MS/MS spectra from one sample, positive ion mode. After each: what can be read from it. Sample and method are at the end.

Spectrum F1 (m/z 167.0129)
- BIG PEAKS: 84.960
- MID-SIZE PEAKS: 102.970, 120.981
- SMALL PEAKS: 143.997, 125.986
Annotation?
Likely inorganic or metal-containing ion. Eluted at 9.5 min.

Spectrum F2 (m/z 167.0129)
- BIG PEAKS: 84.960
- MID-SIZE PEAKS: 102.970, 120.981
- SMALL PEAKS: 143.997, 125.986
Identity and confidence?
Likely inorganic or metal-containing ion. Eluted at 8.3 min.

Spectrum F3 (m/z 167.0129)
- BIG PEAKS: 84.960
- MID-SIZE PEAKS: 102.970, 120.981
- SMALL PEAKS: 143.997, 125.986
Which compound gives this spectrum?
Likely inorganic or metal-containing ion. Eluted at 8.7 min.

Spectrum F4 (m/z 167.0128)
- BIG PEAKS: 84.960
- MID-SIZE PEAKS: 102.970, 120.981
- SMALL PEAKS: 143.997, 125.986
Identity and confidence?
Likely inorganic or metal-containing ion. Eluted at 8.5 min.

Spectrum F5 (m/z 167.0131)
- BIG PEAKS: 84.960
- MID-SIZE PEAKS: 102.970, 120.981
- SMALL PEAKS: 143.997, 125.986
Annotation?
Likely inorganic or metal-containing ion. Eluted at 9.6 min.

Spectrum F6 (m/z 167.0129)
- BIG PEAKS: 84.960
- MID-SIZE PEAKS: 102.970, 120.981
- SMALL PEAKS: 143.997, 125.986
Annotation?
Likely inorganic or metal-containing ion. Eluted at 8.8 min.

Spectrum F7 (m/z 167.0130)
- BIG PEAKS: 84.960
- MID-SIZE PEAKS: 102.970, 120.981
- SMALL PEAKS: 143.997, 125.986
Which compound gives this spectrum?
Likely inorganic or metal-containing ion. Eluted at 9.2 min.

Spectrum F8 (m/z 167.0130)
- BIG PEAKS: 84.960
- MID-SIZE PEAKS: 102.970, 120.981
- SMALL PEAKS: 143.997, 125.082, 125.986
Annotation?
Likely inorganic or metal-containing ion. Eluted at 9.7 min.

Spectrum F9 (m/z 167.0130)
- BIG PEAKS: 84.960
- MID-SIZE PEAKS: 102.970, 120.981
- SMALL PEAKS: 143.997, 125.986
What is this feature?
Likely inorganic or metal-containing ion. Eluted at 9.3 min.

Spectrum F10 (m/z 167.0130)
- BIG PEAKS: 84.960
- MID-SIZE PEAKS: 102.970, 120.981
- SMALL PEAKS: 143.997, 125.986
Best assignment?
Likely inorganic or metal-containing ion. Eluted at 7.8 min.

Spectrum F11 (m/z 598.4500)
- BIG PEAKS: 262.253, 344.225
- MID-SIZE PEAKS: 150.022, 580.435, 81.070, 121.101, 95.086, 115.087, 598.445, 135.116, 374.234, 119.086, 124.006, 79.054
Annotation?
Tentative composition C30H64NO10+. This scan alone may not settle the call. Eluted at 10.3 min.
Peak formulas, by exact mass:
  m/z 79.054 C6H7+
  m/z 81.070 C6H9+
  m/z 95.086 C7H11+
  m/z 119.086 C9H11+
  m/z 121.101 C9H13+
  m/z 135.116 C10H15+
  m/z 262.253 C18H32N+
  m/z 598.445 precursor

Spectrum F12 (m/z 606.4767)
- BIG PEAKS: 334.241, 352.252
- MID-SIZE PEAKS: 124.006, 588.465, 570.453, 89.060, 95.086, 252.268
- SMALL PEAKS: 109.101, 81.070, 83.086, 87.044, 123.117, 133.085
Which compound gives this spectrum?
Ion C33H68NO6S+, likely [M+H]+ of C33H67NO6S; structure open. Likely class: Fatty Acyls. Eluted at 9.9 min.
Candidates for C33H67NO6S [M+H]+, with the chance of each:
  CC(C)CCCCCCCCCCCC(O)C(=O)NC(CS(=O)(=O)O)C(O)CCCCCCCCCCCC(C)C (in silico) (0.07)
  CCCCCCCCCCCCCCC(O)C(=O)NC(CS(=O)(=O)O)C(O)CCCCCCCCCCCCCC (0.04)
  other (0.89)
Peak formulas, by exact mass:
  m/z 81.070 C6H9+
  m/z 83.086 C6H11+
  m/z 87.044 C4H7O2+
  m/z 95.086 C7H11+
  m/z 109.101 C8H13+
  m/z 123.117 C9H15+
  m/z 124.006 C2H6NO3S+
  m/z 252.268 C17H34N+
  m/z 334.241 C17H36NO3S+
  m/z 352.252 C17H38NO4S+
  m/z 570.453 C33H64NO4S+ (2 H2O lost)
  m/z 588.465 C33H66NO5S+ (H2O lost)

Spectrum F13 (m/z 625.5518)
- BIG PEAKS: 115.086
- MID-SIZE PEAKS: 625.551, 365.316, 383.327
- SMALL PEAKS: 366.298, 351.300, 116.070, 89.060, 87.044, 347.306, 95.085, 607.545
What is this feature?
Ion C37H73N2O5+, likely [M+H]+ of C37H72N2O5; structure open. Likely class: Carboxylic acids and derivatives. Eluted at 10.4 min.
Candidates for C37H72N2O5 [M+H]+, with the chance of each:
  Ornithine-containing lipid, CC(C)CCCCCCCCCCCC(=O)OC(CCCCCCCCCCCC(C)C)CC(=O)NC(CCCN)C(=O)O (0.14)
  CCCCCCCCCCCCCCCC(=O)OC(CCCCCCCC)CCCCCCC(=O)NC(CCCN)C(=O)O (0.04)
  other (0.82)
Peak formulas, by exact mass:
  m/z 87.044 C4H7O2+
  m/z 95.085 C7H11+
  m/z 115.086 C5H11N2O+
  m/z 116.070 C5H10NO2+
  m/z 351.300 C21H39N2O2+
  m/z 365.316 C22H41N2O2+
  m/z 383.327 C22H43N2O3+
  m/z 625.551 precursor

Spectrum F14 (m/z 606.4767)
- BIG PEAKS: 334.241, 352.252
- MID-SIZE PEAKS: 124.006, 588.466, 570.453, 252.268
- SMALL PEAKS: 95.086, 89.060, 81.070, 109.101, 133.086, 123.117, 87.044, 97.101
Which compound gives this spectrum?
Ion C33H68NO6S+, likely [M+H]+ of C33H67NO6S; structure open. Likely class: Fatty Acyls. Eluted at 10.0 min.
Candidates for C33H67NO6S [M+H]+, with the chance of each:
  CC(C)CCCCCCCCCCCC(O)C(=O)NC(CS(=O)(=O)O)C(O)CCCCCCCCCCCC(C)C (in silico) (0.07)
  CCCCCCCCCCCCCCC(O)C(=O)NC(CS(=O)(=O)O)C(O)CCCCCCCCCCCCCC (0.04)
  other (0.89)
Peak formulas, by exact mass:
  m/z 81.070 C6H9+
  m/z 87.044 C4H7O2+
  m/z 95.086 C7H11+
  m/z 97.101 C7H13+
  m/z 109.101 C8H13+
  m/z 123.117 C9H15+
  m/z 124.006 C2H6NO3S+
  m/z 252.268 C17H34N+
  m/z 334.241 C17H36NO3S+
  m/z 352.252 C17H38NO4S+
  m/z 570.453 C33H64NO4S+ (2 H2O lost)
  m/z 588.466 C33H66NO5S+ (H2O lost)

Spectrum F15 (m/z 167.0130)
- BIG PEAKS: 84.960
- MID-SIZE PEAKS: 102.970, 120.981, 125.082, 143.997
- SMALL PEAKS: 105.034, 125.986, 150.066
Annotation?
Likely inorganic or metal-containing ion. Eluted at 9.9 min.

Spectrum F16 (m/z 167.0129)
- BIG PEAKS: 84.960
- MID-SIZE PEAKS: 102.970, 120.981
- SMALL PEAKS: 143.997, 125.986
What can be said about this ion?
Likely inorganic or metal-containing ion. Eluted at 8.6 min.

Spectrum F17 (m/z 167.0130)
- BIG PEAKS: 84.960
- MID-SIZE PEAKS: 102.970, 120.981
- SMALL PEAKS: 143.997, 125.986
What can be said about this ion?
Likely inorganic or metal-containing ion. Eluted at 8.0 min.

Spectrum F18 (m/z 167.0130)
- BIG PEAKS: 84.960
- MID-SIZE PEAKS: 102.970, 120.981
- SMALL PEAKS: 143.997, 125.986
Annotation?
Likely inorganic or metal-containing ion. Eluted at 8.2 min.

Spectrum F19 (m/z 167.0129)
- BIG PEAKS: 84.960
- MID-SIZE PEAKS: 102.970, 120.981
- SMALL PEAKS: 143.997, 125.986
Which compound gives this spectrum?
Likely inorganic or metal-containing ion. Eluted at 8.2 min.

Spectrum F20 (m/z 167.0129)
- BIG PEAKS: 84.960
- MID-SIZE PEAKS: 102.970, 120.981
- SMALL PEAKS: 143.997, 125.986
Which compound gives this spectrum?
Likely inorganic or metal-containing ion. Eluted at 7.9 min.

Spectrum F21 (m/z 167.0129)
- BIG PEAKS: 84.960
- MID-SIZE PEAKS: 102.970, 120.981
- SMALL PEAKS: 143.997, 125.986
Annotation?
Likely inorganic or metal-containing ion. Eluted at 9.1 min.

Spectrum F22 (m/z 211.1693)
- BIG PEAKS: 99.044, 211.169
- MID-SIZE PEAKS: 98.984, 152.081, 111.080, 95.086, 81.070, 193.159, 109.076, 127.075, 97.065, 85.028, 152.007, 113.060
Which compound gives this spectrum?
Ion C13H23O2+, likely [M+H]+ of C13H22O2; structure open. Eluted at 10.3 min.
Peak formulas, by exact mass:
  m/z 81.070 C6H9+ (C7H14O2 lost)
  m/z 85.028 C4H5O2+ (C9H18 lost)
  m/z 95.086 C7H11+ (C6H12O2 lost)
  m/z 97.065 C6H9O+ (C7H14O lost)
  m/z 99.044 C5H7O2+ (C8H16 lost)
  m/z 111.080 C7H11O+ (C6H12O lost)
  m/z 113.060 C6H9O2+ (C7H14 lost)
  m/z 127.075 C7H11O2+ (C6H12 lost)
  m/z 193.159 C13H21O+ (H2O lost)
  m/z 211.169 precursor

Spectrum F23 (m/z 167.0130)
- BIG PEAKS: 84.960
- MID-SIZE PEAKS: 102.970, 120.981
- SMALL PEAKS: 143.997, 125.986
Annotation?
Likely inorganic or metal-containing ion. Eluted at 8.1 min.

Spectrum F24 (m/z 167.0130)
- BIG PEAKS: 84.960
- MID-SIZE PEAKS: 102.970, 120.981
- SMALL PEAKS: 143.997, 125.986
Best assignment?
Likely inorganic or metal-containing ion. Eluted at 9.4 min.

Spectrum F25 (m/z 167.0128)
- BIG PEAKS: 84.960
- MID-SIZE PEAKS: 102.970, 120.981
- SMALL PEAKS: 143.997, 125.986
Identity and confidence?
Likely inorganic or metal-containing ion. Eluted at 8.9 min.

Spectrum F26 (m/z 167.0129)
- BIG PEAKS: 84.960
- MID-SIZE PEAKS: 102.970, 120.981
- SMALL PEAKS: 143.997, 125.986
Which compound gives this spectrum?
Likely inorganic or metal-containing ion. Eluted at 9.0 min.

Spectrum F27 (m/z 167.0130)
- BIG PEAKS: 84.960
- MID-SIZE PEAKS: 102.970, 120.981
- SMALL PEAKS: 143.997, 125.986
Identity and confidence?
Likely inorganic or metal-containing ion. Eluted at 7.7 min.

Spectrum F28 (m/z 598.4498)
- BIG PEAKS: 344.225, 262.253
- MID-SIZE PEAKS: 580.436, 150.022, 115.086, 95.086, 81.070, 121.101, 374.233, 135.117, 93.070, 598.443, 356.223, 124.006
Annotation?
Low-mass fragments fit 135.117 C10H15+, 121.101 C9H13+, 115.086 C5H11N2O+, 95.086 C7H11+, 93.070 C7H9+, 81.070 C6H9+. No confident formula. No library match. Eluted at 10.4 min.

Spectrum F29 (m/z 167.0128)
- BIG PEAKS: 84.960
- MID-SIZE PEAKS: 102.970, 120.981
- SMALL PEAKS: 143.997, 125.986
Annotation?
Likely inorganic or metal-containing ion. Eluted at 9.0 min.

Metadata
Acquired on: Q Exactive
Run type: blank
Method: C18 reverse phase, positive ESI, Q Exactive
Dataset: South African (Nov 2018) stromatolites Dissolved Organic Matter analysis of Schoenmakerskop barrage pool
